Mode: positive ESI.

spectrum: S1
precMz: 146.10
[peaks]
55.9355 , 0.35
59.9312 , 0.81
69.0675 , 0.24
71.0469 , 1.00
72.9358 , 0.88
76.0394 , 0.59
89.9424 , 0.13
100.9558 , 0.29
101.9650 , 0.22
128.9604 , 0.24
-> Reads as inorganic or metal-containing ion. This scan alone may not settle the call. Confidence 0.78. RT = 205 s

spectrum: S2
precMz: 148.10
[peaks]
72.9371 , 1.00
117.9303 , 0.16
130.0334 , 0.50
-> Reads as inorganic or metal-containing ion. This scan alone may not settle the call. Confidence 0.78. RT = 205 s

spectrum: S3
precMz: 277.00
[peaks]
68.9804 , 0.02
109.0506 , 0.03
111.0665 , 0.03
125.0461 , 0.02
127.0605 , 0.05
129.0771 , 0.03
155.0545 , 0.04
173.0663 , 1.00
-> Reads as inorganic or metal-containing ion. This scan alone may not settle the call. Confidence 0.78. RT = 206 s

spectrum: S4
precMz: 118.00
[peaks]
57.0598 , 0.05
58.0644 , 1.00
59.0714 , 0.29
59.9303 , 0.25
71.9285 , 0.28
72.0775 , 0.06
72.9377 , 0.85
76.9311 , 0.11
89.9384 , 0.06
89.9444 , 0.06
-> Reads as inorganic or metal-containing ion. Confidence 0.80. RT = 206 s

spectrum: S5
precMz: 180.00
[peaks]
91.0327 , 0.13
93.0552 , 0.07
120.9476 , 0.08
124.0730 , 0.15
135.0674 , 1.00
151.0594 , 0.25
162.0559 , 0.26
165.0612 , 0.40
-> Reads as inorganic or metal-containing ion. This scan alone may not settle the call. Confidence 0.78. RT = 206 s

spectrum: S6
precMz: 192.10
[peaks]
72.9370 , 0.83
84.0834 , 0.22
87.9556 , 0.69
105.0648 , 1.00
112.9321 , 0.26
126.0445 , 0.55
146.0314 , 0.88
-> Reads as inorganic or metal-containing ion. This scan alone may not settle the call. Confidence 0.78. RT = 205 s

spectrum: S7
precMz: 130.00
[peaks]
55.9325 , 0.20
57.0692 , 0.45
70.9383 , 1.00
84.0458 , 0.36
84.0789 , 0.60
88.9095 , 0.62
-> Reads as inorganic or metal-containing ion. Confidence 0.80. RT = 206 s

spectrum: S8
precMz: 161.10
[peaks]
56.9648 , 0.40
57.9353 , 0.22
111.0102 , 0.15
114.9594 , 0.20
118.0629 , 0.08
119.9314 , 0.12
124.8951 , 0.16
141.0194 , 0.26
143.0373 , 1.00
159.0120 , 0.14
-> Reads as inorganic or metal-containing ion. This scan alone may not settle the call. Confidence 0.78. RT = 206 s

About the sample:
Organism: Mus musculus
Mass spectrometer: ABI Sciex 5600 TripleTOF
Treatment: PCB126
Genotype: wild type
Material: serum
This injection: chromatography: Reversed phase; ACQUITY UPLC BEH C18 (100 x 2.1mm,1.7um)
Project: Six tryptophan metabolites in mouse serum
